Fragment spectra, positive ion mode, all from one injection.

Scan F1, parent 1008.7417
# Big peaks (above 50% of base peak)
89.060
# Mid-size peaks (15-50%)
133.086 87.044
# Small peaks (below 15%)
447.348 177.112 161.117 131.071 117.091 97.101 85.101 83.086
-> Small ions: 133.086 C6H13O3+, 117.091 C6H13O2+, 89.060 C4H9O2+, 87.044 C4H7O2+, 85.101 C6H13+. Commonly read as 133.086 (polyethylene glycol unit), 89.060 (polyethylene glycol unit), though other structures fit. No formula scored well. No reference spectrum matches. tR 11.7 min.

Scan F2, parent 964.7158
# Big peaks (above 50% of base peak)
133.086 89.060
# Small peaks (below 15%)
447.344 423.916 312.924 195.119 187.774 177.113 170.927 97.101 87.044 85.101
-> Small ions: 133.086 C6H13O3+, 97.101 C7H13+, 89.060 C4H9O2+, 87.044 C4H7O2+, 85.101 C6H13+. Commonly read as 133.086 (polyethylene glycol unit), 89.060 (polyethylene glycol unit), though other structures fit. No formula scored well. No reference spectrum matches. tR 11.7 min.

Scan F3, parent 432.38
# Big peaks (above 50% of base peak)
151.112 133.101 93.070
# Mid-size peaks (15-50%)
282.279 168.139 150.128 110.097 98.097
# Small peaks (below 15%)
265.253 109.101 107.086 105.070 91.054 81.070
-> Small ions: 168.139 C10H18NO+, 151.112 C10H15O+, 150.128 C10H16N+, 133.101 C10H13+, 110.097 C7H12N+, 109.101 C8H13+, 107.086 C8H11+, 105.070 C8H9+, 98.097 C6H12N+, 93.070 C7H9+, 91.054 C7H7+, 81.070 C6H9+. No formula scored well. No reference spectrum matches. tR 11.7 min.

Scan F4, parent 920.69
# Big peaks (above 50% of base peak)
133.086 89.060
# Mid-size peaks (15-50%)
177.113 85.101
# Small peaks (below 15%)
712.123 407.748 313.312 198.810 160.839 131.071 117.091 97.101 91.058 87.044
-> Small ions: 133.086 C6H13O3+, 117.091 C6H13O2+, 89.060 C4H9O2+, 87.044 C4H7O2+, 85.101 C6H13+. Commonly read as 133.086 (polyethylene glycol unit), 89.060 (polyethylene glycol unit), though other structures fit. No formula scored well. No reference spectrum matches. tR 11.7 min.

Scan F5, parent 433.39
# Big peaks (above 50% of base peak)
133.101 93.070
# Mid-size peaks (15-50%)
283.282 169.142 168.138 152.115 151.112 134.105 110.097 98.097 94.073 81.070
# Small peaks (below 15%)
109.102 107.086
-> Small ions: 168.138 C10H18NO+, 151.112 C10H15O+, 133.101 C10H13+, 110.097 C7H12N+, 109.102 C8H13+, 107.086 C8H11+, 98.097 C6H12N+, 93.070 C7H9+, 81.070 C6H9+. No formula scored well. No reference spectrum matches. tR 11.7 min.

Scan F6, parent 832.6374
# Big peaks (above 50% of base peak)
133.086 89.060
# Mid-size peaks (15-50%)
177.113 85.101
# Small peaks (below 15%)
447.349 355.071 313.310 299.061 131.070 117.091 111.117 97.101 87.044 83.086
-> Small ions: 133.086 C6H13O3+, 117.091 C6H13O2+, 97.101 C7H13+, 89.060 C4H9O2+, 87.044 C4H7O2+, 85.101 C6H13+, 83.086 C6H11+. Commonly read as 133.086 (polyethylene glycol unit), 89.060 (polyethylene glycol unit), though other structures fit. No formula scored well. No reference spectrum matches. tR 11.8 min.

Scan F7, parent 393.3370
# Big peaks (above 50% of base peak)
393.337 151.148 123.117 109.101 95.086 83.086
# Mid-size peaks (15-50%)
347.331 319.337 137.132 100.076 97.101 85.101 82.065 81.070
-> Small ions: 151.148 C11H19+, 137.132 C10H17+, 123.117 C9H15+, 109.101 C8H13+, 100.076 C5H10NO+, 97.101 C7H13+, 95.086 C7H11+, 85.101 C6H13+, 83.086 C6H11+, 82.065 C5H8N+, 81.070 C6H9+. No formula scored well. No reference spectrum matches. tR 11.8 min.

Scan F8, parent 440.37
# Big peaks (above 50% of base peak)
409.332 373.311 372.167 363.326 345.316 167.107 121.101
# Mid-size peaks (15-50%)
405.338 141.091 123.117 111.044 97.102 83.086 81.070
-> Small ions: 141.091 C8H13O2+, 123.117 C9H15+, 121.101 C9H13+, 111.044 C6H7O2+, 97.102 C7H13+, 83.086 C6H11+, 81.070 C6H9+. No formula scored well. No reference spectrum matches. tR 11.8 min.

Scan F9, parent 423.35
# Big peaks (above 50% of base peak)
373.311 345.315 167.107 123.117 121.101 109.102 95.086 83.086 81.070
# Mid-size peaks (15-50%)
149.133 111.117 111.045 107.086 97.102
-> Small ions: 167.107 C10H15O2+, 149.133 C11H17+, 123.117 C9H15+, 121.101 C9H13+, 111.117 C8H15+, 111.045 C6H7O2+, 109.102 C8H13+, 107.086 C8H11+, 97.102 C7H13+, 95.086 C7H11+, 83.086 C6H11+, 81.070 C6H9+. No formula scored well. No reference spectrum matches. tR 11.8 min.

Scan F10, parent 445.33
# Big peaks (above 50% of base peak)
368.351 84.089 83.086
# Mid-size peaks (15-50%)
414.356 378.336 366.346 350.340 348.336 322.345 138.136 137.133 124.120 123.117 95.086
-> Small ions: 137.133 C10H17+, 123.117 C9H15+, 95.086 C7H11+, 83.086 C6H11+. No formula scored well. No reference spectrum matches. tR 11.8 min.

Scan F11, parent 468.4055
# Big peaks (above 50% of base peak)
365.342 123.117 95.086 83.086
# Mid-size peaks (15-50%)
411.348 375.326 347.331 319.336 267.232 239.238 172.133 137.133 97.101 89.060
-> Small ions: 137.133 C10H17+, 123.117 C9H15+, 97.101 C7H13+, 95.086 C7H11+, 89.060 C4H9O2+, 83.086 C6H11+. Commonly read as 89.060 (polyethylene glycol unit), though other structures fit. No formula scored well. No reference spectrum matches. tR 11.8 min.

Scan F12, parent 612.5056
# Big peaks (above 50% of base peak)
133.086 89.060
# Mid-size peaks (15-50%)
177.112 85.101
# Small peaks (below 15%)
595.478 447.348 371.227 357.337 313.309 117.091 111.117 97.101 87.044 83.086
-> Small ions: 133.086 C6H13O3+, 117.091 C6H13O2+, 97.101 C7H13+, 89.060 C4H9O2+, 85.101 C6H13+. Commonly read as 133.086 (polyethylene glycol unit), 89.060 (polyethylene glycol unit), though other structures fit. No formula scored well. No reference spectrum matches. tR 11.8 min.

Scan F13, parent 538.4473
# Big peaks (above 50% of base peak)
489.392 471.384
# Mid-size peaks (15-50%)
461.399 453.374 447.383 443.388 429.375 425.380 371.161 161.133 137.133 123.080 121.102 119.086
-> Small ions: 161.133 C12H17+, 137.133 C10H17+, 123.080 C8H11O+, 121.102 C9H13+, 119.086 C9H11+. No formula scored well. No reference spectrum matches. tR 11.8 min.

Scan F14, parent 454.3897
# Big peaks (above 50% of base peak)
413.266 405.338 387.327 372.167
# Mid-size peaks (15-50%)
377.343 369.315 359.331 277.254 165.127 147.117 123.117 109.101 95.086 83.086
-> Small ions: 165.127 C11H17O+, 147.117 C11H15+, 123.117 C9H15+, 109.101 C8H13+, 95.086 C7H11+, 83.086 C6H11+. No formula scored well. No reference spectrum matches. tR 11.8 min.

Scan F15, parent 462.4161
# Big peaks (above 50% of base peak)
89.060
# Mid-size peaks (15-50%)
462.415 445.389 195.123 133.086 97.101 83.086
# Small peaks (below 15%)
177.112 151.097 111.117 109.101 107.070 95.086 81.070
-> Small ions: 151.097 C6H15O4+, 133.086 C6H13O3+, 111.117 C8H15+, 109.101 C8H13+, 107.070 C4H11O3+, 97.101 C7H13+, 95.086 C7H11+, 89.060 C4H9O2+, 83.086 C6H11+, 81.070 C6H9+. Commonly read as 133.086 (polyethylene glycol unit), 89.060 (polyethylene glycol unit), though other structures fit. No formula scored well. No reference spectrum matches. tR 11.9 min.

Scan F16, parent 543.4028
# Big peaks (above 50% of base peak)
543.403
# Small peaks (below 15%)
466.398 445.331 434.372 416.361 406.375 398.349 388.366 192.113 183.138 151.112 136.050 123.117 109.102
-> Small ions: 151.112 C10H15O+, 123.117 C9H15+, 109.102 C8H13+. No formula scored well. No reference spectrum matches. tR 11.9 min.

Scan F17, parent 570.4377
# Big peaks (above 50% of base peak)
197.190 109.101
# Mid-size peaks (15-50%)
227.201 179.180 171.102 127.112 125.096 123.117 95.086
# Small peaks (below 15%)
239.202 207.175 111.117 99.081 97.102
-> Small ions: 171.102 C9H15O3+, 127.112 C8H15O+, 125.096 C8H13O+, 123.117 C9H15+, 111.117 C8H15+, 109.101 C8H13+, 99.081 C6H11O+, 97.102 C7H13+, 95.086 C7H11+. No formula scored well. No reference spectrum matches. tR 11.9 min.

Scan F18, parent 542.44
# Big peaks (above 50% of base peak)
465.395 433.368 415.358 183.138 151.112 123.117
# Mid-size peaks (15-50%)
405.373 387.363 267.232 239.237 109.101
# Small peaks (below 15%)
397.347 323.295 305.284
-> Small ions: 151.112 C10H15O+, 123.117 C9H15+, 109.101 C8H13+. No formula scored well. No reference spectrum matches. tR 11.9 min.

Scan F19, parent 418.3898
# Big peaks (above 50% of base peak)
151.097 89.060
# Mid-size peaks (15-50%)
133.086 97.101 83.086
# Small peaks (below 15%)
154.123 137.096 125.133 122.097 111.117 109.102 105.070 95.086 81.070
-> Small ions: 154.123 C9H16NO+, 151.097 C6H15O4+, 137.096 C9H13O+, 133.086 C6H13O3+, 122.097 C8H12N+, 111.117 C8H15+, 109.102 C8H13+, 105.070 C8H9+, 97.101 C7H13+, 95.086 C7H11+, 89.060 C4H9O2+, 83.086 C6H11+, 81.070 C6H9+. Commonly read as 133.086 (polyethylene glycol unit), 89.060 (polyethylene glycol unit), though other structures fit. No formula scored well. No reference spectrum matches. tR 11.9 min.

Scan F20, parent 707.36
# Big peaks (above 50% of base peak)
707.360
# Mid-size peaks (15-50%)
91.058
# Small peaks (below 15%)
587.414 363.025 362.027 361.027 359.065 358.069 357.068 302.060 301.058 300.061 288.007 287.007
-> No formula scored well. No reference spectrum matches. tR 12.0 min.

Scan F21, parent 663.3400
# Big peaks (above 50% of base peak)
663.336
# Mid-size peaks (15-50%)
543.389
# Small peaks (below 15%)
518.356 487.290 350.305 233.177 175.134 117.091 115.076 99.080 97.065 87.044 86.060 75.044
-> Small ions: 117.091 C6H13O2+, 115.076 C6H11O2+, 99.080 C6H11O+, 97.065 C6H9O+, 87.044 C4H7O2+, 86.060 C4H8NO+, 75.044 C3H7O2+. No formula scored well. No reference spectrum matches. tR 12.0 min.

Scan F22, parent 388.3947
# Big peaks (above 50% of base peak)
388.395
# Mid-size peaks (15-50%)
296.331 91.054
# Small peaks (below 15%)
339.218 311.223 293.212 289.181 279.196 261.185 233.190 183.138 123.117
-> Small ions: 123.117 C9H15+, 91.054 C7H7+. Commonly read as 91.054 (benzyl or tropylium), though other structures fit. No formula scored well. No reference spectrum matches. tR 12.0 min.

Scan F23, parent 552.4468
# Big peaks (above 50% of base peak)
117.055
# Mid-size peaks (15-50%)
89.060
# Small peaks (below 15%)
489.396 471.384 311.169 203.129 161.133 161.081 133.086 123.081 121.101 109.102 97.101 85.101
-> Small ions: 161.133 C12H17+, 161.081 C7H13O4+, 123.081 C8H11O+, 121.101 C9H13+, 117.055 C5H9O3+, 97.101 C7H13+, 89.060 C4H9O2+, 85.101 C6H13+. Commonly read as 89.060 (polyethylene glycol unit), though other structures fit. No formula scored well. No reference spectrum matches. tR 12.0 min.

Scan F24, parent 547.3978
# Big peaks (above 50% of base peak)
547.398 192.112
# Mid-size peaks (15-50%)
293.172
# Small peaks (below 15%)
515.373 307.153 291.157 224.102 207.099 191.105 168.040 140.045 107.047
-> No formula scored well. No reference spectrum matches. tR 12.0 min.

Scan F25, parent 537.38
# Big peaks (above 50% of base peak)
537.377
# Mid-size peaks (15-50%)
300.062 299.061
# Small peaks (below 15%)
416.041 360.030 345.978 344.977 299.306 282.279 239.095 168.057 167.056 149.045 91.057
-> Reads as siloxane background ion. Confidence 0.95. tR 12.1 min.

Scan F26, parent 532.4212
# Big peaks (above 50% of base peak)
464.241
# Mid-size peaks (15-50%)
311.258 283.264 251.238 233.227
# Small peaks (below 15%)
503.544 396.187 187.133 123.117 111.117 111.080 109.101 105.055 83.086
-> Small ions: 123.117 C9H15+, 111.117 C8H15+, 111.080 C7H11O+, 109.101 C8H13+, 105.055 C4H9O3+, 83.086 C6H11+. No formula scored well. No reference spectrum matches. tR 12.1 min.

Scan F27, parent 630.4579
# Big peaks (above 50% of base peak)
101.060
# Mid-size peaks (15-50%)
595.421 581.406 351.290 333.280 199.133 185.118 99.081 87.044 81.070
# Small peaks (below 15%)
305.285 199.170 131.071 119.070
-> Small ions: 131.071 C6H11O3+, 119.070 C5H11O3+, 101.060 C5H9O2+, 99.081 C6H11O+, 87.044 C4H7O2+, 81.070 C6H9+. No formula scored well. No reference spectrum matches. tR 12.1 min.

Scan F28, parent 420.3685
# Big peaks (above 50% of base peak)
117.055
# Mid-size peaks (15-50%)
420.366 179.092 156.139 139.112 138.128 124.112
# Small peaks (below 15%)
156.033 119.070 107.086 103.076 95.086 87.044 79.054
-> Small ions: 156.139 C9H18NO+, 139.112 C9H15O+, 138.128 C9H16N+, 124.112 C8H14N+, 117.055 C5H9O3+, 107.086 C8H11+, 103.076 C5H11O2+, 87.044 C4H7O2+. No formula scored well. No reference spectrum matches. tR 12.1 min.

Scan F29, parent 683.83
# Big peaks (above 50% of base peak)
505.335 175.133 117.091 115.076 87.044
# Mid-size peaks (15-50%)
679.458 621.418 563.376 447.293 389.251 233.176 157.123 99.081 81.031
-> Small ions: 157.123 C9H17O2+, 117.091 C6H13O2+, 115.076 C6H11O2+, 99.081 C6H11O+, 87.044 C4H7O2+. No formula scored well. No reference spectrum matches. tR 12.1 min.

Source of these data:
Source given for the study: environmental samples
Acquired on: Q Exactive
Material: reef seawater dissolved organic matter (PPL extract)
Extract: solid-phase extraction (PPL)
Setting: coral reef, Moorea
Title: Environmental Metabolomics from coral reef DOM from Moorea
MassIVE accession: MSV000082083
